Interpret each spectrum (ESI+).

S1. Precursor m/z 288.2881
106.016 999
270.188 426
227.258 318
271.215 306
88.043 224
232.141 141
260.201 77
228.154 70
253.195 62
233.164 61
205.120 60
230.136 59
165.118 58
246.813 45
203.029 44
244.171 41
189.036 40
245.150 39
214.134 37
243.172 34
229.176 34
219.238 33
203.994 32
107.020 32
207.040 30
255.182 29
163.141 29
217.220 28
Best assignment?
Best ion formula, uncertain: C17H38NO2+. Some main peaks are unassigned, so the spectrum may be mixed. tR 14.7 min.

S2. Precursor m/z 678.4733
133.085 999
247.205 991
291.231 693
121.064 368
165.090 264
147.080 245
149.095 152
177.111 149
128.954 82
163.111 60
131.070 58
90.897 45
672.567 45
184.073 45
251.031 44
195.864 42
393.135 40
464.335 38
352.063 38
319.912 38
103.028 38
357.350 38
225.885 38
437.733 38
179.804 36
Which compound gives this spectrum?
Fragments: 291.231 C19H31O2+, 247.205 C17H27O+, 133.085 C6H13O3+, 121.064 C8H9O+. [M+NH4]+ of C35H64O11; a weak lead is CCCCCCCCCc1ccc(OCCOCCOCCOCCOCCOCCOCCOCCOCCOCCO)cc1 or something close to it. tR 14.8 min.
Possible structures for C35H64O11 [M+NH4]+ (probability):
- 34% CCCCCCCCCc1ccc(OCCOCCOCCOCCOCCOCCOCCOCCOCCOCCO)cc1
- 6% CC(C)CC(C)CC(C)c1ccc(OCCOCCOCCOCCOCCOCCOCCOCCOCCOCCO)cc1
- 6% CCC(C)CCC(CC)c1ccc(OCCOCCOCCOCCOCCOCCOCCOCCOCCOCCO)cc1
- 4% CCCCCCC(C)(C)c1ccc(OCCOCCOCCOCCOCCOCCOCCOCCOCCOCCO)cc1
- 3% CC(C)CCCCCCc1ccc(OCCOCCOCCOCCOCCOCCOCCOCCOCCOCCO)cc1
- 47% not listed

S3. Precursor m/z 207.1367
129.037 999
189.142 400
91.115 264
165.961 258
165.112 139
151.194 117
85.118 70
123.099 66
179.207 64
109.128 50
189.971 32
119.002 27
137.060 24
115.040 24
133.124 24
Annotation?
The ion is C13H19O2+. This scan alone may not settle the call. Some main peaks are unassigned, so the spectrum may be mixed. tR 14.8 min.

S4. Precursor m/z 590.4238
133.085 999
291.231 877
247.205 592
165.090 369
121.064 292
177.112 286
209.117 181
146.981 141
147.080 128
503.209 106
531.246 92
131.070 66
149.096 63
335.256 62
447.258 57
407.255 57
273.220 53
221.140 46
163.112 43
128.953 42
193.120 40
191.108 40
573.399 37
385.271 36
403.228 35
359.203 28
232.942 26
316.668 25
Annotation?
Fragments: 291.231 C19H31O2+, 247.205 C17H27O+, 165.090 C10H13O2+. [M+NH4]+ of C31H56O9; a weak lead is CCCCCCCCCc1ccc(OCCOCCOCCOCCOCCOCCOCCOCCO)cc1 or something close to it. tR 15.3 min.
Possible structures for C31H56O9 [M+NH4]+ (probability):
- 40% CCCCCCCCCc1ccc(OCCOCCOCCOCCOCCOCCOCCOCCO)cc1
- 8% CCCCCCC(C)(C)c1ccc(OCCOCCOCCOCCOCCOCCOCCOCCO)cc1
- 4% CCCCC(CCCC)c1ccc(OCCOCCOCCOCCOCCOCCOCCOCCO)cc1
- 4% CCC(C)CCC(CC)c1ccc(OCCOCCOCCOCCOCCOCCOCCOCCO)cc1
- 44% not listed

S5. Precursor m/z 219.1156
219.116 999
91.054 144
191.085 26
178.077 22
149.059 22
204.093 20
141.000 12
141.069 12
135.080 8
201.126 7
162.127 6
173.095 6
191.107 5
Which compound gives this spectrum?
Neutral losses: C2H4 to 191.085. Assigned ions: 191.085 C15H11+, 141.069 C11H9+, 91.054 C7H7+. Best ion formula, uncertain: C17H15+. tR 14.9 min.
Possible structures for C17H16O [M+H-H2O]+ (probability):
- 16% OCC12CCC(c3ccccc31)c1ccccc12
- 4% 2-benzhydrylidenecyclobutan-1-ol, OC1CCC1=C(c1ccccc1)c1ccccc1
- 3% OCC1CC2c3ccccc3C1c1ccccc12
- 77% not listed

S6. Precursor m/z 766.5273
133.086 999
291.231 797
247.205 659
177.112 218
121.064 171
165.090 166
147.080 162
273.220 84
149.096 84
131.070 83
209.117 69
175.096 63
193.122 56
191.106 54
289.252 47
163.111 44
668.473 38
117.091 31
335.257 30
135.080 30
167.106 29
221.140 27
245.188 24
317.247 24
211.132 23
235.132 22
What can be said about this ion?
Assigned ions: 291.231 C19H31O2+, 247.205 C17H27O+, 133.086 C6H13O3+. [M+NH4]+ of C39H72O13; a weak lead is CCCCCCCCCc1ccc(OCCOCCOCCOCCOCCOCCOCCOCCOCCOCCOCCOCCO)cc1 or something close to it. Likely class: Phenol ethers. tR 15.4 min.
Possible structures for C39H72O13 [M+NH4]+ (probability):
- 36% CCCCCCCCCc1ccc(OCCOCCOCCOCCOCCOCCOCCOCCOCCOCCOCCOCCO)cc1
- 4% CCC(C)CCC(CC)c1ccc(OCCOCCOCCOCCOCCOCCOCCOCCOCCOCCOCCOCCO)cc1
- 3% CCCCCCC(C)(C)c1ccc(OCCOCCOCCOCCOCCOCCOCCOCCOCCOCCOCCOCCO)cc1
- 57% not listed

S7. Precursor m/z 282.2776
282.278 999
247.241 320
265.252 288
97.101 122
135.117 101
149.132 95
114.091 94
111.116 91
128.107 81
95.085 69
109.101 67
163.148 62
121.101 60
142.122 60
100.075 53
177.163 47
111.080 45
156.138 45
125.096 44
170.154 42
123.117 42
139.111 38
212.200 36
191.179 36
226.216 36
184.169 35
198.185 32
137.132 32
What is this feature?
Neutral losses: NH3 to 265.252, H2O + NH3 to 247.241, C4H8 to 226.216. Fragment formulas: 265.252 C18H33O+, 247.241 C18H31+, 149.132 C11H17+, 135.117 C10H15+, 114.091 C6H12NO+, 97.101 C7H13+. Tentatively the lipid FA 18:1 amide (C18H35NO, [M+H]+). tR 15.4 min.

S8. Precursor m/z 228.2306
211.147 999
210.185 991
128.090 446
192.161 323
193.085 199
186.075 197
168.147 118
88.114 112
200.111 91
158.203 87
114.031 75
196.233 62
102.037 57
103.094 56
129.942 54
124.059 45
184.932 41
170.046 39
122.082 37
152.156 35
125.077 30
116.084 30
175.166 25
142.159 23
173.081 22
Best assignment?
The ion is C14H30NO+. This scan alone may not settle the call. Some main peaks are unassigned, so the spectrum may be mixed. tR 15.3 min.

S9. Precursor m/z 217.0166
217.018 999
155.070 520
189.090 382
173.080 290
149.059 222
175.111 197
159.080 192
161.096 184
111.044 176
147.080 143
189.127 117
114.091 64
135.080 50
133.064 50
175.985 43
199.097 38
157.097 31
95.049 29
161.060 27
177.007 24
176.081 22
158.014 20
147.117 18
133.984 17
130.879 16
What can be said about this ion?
By mass alone: 111.044 C6H7O2+. tR 15.1 min.

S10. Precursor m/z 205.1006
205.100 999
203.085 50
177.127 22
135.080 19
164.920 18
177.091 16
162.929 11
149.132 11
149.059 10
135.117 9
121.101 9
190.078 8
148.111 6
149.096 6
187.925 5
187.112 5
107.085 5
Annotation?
No confident match or formula. tR 15.4 min.

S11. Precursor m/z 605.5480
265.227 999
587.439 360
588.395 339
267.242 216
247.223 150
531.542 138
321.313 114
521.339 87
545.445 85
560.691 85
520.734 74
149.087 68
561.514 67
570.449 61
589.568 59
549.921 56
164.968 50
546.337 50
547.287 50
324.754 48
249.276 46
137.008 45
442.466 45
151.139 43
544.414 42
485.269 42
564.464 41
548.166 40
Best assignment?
The ion is C39H73O4+. This scan alone may not settle the call. tR 15.2 min.

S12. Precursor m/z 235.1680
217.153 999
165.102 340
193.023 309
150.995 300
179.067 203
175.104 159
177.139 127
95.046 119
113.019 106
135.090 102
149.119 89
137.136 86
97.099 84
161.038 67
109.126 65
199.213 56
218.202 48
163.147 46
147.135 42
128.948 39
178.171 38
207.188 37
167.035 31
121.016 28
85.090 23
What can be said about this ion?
The ion is C15H23O2+. This scan alone may not settle the call. Some main peaks are unassigned, so the spectrum may be mixed. tR 15.0 min.

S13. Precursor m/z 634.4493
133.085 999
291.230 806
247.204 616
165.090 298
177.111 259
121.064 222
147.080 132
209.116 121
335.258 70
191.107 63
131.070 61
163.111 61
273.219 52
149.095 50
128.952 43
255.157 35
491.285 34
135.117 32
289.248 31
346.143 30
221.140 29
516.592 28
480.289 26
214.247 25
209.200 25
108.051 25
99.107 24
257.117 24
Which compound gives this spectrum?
Tentatively Nonoxynol-9, CCCCCCCCCc1ccc(OCCOCCOCCOCCOCCOCCOCCOCCOCCO)cc1 (C33H60O10, [M+NH4]+). tR 15.0 min.
Possible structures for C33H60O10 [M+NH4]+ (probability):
- 66% Nonoxynol-9, CCCCCCCCCc1ccc(OCCOCCOCCOCCOCCOCCOCCOCCOCCO)cc1
- 6% CCC(C)CC(C)(CC)c1ccc(OCCOCCOCCOCCOCCOCCOCCOCCOCCO)cc1
- 5% CCC(C)CCC(CC)c1ccc(OCCOCCOCCOCCOCCOCCOCCOCCOCCO)cc1
- 4% CCCCCCC(C)(C)c1ccc(OCCOCCOCCOCCOCCOCCOCCOCCOCCO)cc1
- 19% not listed

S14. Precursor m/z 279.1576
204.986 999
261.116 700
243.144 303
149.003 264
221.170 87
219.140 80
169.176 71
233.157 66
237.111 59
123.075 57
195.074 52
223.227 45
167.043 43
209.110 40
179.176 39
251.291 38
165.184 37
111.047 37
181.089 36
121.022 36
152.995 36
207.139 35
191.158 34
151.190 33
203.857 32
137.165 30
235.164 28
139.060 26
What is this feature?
The ion is C16H23O4+. This scan alone may not settle the call. Some main peaks are unassigned, so the spectrum may be mixed. tR 15.2 min.

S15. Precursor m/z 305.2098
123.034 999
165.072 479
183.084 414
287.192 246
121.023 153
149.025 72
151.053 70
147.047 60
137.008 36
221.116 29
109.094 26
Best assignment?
The ion is C19H29O3+. This scan alone may not settle the call. Some main peaks are unassigned, so the spectrum may be mixed. tR 15.3 min.

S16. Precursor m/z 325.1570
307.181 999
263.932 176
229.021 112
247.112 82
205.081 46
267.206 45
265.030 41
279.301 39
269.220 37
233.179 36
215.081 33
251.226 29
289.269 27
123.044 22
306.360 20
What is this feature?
Best ion formula, uncertain: C24H21O+. This scan alone may not settle the call. Some main peaks are unassigned, so the spectrum may be mixed. tR 14.9 min.

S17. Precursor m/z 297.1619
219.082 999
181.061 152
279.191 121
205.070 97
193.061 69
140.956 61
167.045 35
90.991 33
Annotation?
The ion is C23H21+. This scan alone may not settle the call. Some main peaks are unassigned, so the spectrum may be mixed. tR 14.8 min.

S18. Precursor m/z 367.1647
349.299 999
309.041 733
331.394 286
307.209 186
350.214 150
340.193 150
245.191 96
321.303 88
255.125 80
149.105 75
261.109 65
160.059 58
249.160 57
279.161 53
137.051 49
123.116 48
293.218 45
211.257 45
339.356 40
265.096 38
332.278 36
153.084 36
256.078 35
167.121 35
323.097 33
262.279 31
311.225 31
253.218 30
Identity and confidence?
Best ion formula, uncertain: C22H19N6+. This scan alone may not settle the call. Some main peaks are unassigned, so the spectrum may be mixed. tR 15.0 min.

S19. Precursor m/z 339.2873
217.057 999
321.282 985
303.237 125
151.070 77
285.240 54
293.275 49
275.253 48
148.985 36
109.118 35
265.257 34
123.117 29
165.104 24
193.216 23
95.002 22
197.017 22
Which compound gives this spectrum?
Best ion formula, uncertain: C21H39O3+. Some main peaks are unassigned, so the spectrum may be mixed. tR 15.2 min.

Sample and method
Species: Homo sapiens
Instrument: LTQ Orbitrap Velos
Preparation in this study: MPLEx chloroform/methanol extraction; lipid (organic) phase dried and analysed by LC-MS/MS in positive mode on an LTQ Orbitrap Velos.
Sample metadata: method: lipidomics, positive mode; material: Calu-3 2B4 cells; time: 0 hours; treatment: MERS-CoV delta16 mutant infection
Data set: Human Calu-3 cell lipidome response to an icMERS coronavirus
